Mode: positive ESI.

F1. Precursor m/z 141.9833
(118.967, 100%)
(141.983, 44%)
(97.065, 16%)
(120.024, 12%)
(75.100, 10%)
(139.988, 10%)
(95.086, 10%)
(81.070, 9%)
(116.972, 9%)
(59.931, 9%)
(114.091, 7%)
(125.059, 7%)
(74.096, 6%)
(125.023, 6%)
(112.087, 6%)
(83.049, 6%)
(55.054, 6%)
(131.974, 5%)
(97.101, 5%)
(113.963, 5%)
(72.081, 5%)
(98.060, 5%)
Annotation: Reads as chromium adduct ion (CrC2H6N2O2+). This scan alone may not settle the call. (p = 0.80). Retention 6.4 min.

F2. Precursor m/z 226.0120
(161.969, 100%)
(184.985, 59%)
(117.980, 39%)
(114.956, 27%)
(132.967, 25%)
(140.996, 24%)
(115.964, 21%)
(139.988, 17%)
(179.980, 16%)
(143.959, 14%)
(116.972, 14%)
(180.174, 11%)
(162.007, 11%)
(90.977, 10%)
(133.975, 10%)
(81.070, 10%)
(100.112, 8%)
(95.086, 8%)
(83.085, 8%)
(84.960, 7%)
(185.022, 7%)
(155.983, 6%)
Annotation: Likely inorganic or metal-containing ion. (p = 0.80). Retention 6.3 min.

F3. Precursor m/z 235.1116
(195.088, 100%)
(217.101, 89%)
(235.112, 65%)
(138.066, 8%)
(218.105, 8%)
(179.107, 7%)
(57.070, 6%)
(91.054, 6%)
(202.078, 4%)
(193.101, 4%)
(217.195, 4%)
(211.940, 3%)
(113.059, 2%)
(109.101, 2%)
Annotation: Precursor loses H2O to 217.101. Composition C17H15O+; not identified further. This scan alone may not settle the call. Retention 6.2 min.

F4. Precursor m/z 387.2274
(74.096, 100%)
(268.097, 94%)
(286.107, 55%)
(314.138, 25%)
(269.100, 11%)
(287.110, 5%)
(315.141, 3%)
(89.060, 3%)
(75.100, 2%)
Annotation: Fragments: 314.138 C18H20NO4+, 286.107 C16H16NO4+, 74.096 C4H12N+. Likely formula C22H30N2O4 ([M+H]+, ion C22H31N2O4+). (p = 0.90). Retention 5.6 min.

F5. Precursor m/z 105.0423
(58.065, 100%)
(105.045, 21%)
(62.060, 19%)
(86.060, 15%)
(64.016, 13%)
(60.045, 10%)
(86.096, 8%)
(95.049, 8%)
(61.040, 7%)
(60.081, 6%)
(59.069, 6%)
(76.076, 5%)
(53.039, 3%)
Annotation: Low-mass fragments fit 60.045 C2H6NO+. No confident formula. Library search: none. Retention 6.2 min.

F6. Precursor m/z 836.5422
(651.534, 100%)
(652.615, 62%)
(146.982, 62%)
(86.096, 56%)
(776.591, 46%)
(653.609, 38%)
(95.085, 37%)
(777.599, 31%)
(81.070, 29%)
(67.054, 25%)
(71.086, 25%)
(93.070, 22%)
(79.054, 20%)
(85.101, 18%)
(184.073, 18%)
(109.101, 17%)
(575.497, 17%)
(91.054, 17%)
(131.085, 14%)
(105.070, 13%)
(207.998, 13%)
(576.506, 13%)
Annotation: Best ion formula, uncertain: C46H79NO10P+. Class: Glycerophospholipids. (p = 0.53). Retention 6.4 min.

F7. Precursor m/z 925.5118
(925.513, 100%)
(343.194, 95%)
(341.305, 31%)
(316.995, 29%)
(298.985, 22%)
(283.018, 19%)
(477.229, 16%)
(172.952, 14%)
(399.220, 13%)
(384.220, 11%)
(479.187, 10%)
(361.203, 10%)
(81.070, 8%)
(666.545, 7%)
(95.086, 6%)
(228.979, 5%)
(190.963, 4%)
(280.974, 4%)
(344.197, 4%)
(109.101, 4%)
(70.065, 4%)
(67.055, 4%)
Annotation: Low-mass fragments fit 95.086 C7H11+, 81.070 C6H9+. No confident formula. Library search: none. Retention 5.9 min.

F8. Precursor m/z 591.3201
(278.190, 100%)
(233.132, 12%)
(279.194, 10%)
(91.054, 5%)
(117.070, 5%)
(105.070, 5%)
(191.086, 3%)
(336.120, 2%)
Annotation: Best ion formula, uncertain: C38H43N2O4+. This scan alone may not settle the call. (p = 0.68). Retention 5.6 min.

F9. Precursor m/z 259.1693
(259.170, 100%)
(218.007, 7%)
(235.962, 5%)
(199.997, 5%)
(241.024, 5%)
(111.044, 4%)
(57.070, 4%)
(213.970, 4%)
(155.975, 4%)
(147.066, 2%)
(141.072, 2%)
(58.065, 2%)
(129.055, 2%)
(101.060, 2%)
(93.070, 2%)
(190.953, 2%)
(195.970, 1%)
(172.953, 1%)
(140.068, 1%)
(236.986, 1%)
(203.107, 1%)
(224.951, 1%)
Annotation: Precursor loses C4H8 to 203.107. Low-mass fragments fit 111.044 C6H7O2+, 101.060 C5H9O2+, 93.070 C7H9+, 58.065 C3H8N+, 57.070 C4H9+. No confident formula. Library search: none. Retention 6.2 min.

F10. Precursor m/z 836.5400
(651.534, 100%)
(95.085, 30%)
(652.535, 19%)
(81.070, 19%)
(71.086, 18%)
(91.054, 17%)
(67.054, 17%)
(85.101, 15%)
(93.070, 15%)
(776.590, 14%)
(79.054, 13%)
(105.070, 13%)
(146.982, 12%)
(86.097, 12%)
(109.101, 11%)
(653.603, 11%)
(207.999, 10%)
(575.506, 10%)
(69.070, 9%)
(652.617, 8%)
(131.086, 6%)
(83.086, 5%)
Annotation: Low-mass fragments fit 95.085 C7H11+, 93.070 C7H9+, 91.054 C7H7+, 85.101 C6H13+, 81.070 C6H9+, 79.054 C6H7+, 71.086 C5H11+, 67.054 C5H7+. Possible markers: 91.054 (benzyl or tropylium). No confident formula. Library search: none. Retention 5.7 min.

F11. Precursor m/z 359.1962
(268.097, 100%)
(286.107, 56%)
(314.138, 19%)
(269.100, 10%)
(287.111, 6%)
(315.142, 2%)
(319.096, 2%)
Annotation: Precursor loses C2H7N to 314.138. Fragment formulas: 314.138 C18H20NO4+, 286.107 C16H16NO4+. Best ion formula, uncertain: C20H27N2O4+. Some main peaks are unassigned, so the spectrum may be mixed. Retention 5.5 min.

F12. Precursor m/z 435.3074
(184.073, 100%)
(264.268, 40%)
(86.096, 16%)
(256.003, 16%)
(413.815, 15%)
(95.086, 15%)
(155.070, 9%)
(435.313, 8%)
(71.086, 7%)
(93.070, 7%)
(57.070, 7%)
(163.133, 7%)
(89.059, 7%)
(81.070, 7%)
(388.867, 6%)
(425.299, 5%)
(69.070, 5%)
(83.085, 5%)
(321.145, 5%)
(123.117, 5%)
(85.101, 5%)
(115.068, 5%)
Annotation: Low-mass fragments fit 163.133 C8H19O3+, 155.070 C8H11O3+, 95.086 C7H11+, 93.070 C7H9+, 89.059 C4H9O2+, 86.096 C5H12N+, 71.086 C5H11+, 57.070 C4H9+. No confident formula. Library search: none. Retention 6.5 min.

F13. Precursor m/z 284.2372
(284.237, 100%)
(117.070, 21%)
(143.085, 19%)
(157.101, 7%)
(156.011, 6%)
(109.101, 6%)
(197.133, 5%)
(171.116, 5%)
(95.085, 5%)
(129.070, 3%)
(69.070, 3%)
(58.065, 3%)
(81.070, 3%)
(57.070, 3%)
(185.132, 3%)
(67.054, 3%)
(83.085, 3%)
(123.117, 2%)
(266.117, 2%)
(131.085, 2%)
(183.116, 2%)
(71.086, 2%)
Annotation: Assigned ions: 143.085 C11H11+, 117.070 C9H9+. Likely formula C20H29N ([M+H]+, ion C20H30N+). (p = 0.88). Retention 5.3 min.
Ranked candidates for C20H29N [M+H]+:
  0.28 CN(C)CCC=C1c2ccccc2CCC2CCCCC12
  0.72 none of these

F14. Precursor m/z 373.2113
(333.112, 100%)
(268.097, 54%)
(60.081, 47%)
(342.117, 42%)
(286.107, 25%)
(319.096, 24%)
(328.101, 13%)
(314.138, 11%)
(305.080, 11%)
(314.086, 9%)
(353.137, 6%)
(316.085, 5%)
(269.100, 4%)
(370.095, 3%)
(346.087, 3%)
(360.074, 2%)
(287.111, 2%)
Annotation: Precursor loses C3H9N to 314.138. Low-mass fragments fit 60.081 C3H10N+. No confident formula. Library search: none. Retention 5.5 min.

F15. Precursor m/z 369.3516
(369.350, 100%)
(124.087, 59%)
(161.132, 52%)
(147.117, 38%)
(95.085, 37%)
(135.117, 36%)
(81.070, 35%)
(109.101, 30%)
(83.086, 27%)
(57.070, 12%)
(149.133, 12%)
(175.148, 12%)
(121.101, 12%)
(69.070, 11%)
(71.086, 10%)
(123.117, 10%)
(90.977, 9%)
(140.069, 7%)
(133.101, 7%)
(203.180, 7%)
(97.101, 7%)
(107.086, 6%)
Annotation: Peaks explained: 161.132 C12H17+, 147.117 C11H15+, 95.085 C7H11+. Composition C27H45+; not identified further. Class: Steroids and steroid derivatives. (p = 1.00). Retention 6.1 min.
Ranked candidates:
  0.18 Cholestan-3-One, CC(C)CCCC(C)C1CCC2C3CCC4CC(=O)CCC4(C)C3CCC12C as [M+H-H2O]+
  0.07 5-beta-cholestan-3-beta,6-beta-diol, CC(C)CCCC(C)C1CCC2C3CC(O)C4CC(O)CCC4(C)C3CCC12C as [M+H-2H2O]+
  0.06 5beta-cholestane-3alpha,7alpha-diol, CC(C)CCCC(C)C1CCC2C3C(O)CC4CC(O)CCC4(C)C3CCC12C as [M+H-2H2O]+
  0.06 5alpha-Hydroxycholesterol, CC(C)CCCC(C)C1CCC2C3CCC4(O)CC(O)CCC4(C)C3CCC12C as [M+H-2H2O]+
  0.05 CC(C)CCCC(C)C1CCC2C3CCC4CC(O)CC(O)C4(C)C3CCC12C as [M+H-2H2O]+
  0.58 none of these

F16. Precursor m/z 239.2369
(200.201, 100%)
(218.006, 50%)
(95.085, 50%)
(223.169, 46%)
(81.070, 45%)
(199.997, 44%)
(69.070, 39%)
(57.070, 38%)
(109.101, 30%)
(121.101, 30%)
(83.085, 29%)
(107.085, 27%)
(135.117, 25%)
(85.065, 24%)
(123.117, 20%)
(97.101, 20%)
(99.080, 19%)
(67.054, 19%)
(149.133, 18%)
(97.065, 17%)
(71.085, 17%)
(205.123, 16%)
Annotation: Composition C16H31O+; not identified further. (p = 0.91). Retention 6.4 min.
Ranked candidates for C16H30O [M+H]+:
  0.07 hexadec-9-en-2-one, CCCCCCC=CCCCCCCC(C)=O
  0.06 Hexadec-8-en-2-one, CCCCCCCC=CCCCCCC(C)=O
  0.05 Muscone, CC1CCCCCCCCCCCCC(=O)C1
  0.05 Hexadec-10-en-2-one, CCCCCC=CCCCCCCCC(C)=O
  0.04 Hexadec-12-en-2-one, CCCC=CCCCCCCCCCC(C)=O
  0.73 none of these

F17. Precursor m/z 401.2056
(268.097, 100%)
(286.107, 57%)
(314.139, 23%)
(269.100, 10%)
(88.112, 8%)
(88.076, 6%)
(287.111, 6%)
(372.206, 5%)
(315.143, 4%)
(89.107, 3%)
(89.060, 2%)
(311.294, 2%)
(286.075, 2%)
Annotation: Low-mass fragments fit 88.112 C5H14N+, 88.076 C4H10NO+. No confident formula. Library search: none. Retention 5.7 min.

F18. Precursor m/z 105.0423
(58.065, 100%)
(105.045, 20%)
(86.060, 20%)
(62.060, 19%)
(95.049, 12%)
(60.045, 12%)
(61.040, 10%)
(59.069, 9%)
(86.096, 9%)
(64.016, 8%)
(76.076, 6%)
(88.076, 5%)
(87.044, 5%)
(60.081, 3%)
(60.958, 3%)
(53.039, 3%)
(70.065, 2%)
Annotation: Low-mass fragments fit 60.045 C2H6NO+. No confident formula. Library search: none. Retention 5.4 min.

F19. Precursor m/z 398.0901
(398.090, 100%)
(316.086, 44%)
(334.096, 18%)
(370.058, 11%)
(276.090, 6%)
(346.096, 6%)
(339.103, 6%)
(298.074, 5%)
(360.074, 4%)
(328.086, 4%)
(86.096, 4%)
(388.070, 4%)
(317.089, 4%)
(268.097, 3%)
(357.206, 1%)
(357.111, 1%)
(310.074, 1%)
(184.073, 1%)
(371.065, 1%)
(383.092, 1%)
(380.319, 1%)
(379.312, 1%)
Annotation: Precursor loses C2H4 to 370.058. Candidate ion formulas, none certain: C17H20NO8S+ (72% of fragment height); C20H17ClN3O4+ (73% of fragment height). Under C17H20NO8S+: fragments: 370.058 C15H16NO8S+, 316.086 C13H18NO6S+, 298.074 C13H16NO5S+. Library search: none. Retention 5.6 min.

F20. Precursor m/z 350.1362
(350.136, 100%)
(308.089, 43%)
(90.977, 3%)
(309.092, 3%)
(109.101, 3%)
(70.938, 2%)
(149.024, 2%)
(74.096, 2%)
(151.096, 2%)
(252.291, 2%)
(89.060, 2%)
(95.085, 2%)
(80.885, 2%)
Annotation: Precursor loses C3H6 to 308.089. Fragment formulas: 308.089 C16H15NNaO4+, 109.101 C8H13+. Best ion formula, uncertain: C19H21NNaO4+. (p = 0.74). Retention 5.9 min.

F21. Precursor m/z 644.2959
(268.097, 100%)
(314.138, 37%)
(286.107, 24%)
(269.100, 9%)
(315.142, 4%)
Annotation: Candidate ion formulas, none certain: C32H48NNaO9P+ (100% of fragment height). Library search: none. Retention 5.5 min.

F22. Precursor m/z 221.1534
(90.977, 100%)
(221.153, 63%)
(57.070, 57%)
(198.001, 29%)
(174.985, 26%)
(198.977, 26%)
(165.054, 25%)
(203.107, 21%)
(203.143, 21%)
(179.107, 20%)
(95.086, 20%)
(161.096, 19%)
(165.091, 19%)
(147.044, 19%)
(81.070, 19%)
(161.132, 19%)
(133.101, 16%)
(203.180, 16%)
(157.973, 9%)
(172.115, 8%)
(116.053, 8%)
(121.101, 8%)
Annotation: Precursor loses H2O to 203.143, C3H6 to 179.107, C4H8 to 165.091, C2H4O2 to 161.132. Assigned ions: 203.143 C14H19O+, 179.107 C11H15O2+, 95.086 C7H11+, 57.070 C4H9+. Likely formula C14H20O2 ([M+H]+, ion C14H21O2+). Retention 6.2 min.

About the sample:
MS platform: Q Exactive
Preparation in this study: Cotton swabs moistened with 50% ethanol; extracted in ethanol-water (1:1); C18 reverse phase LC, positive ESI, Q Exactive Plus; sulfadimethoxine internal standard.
This injection: method: C18 positive ESI Q Exactive Plus; run type: standard
Dataset: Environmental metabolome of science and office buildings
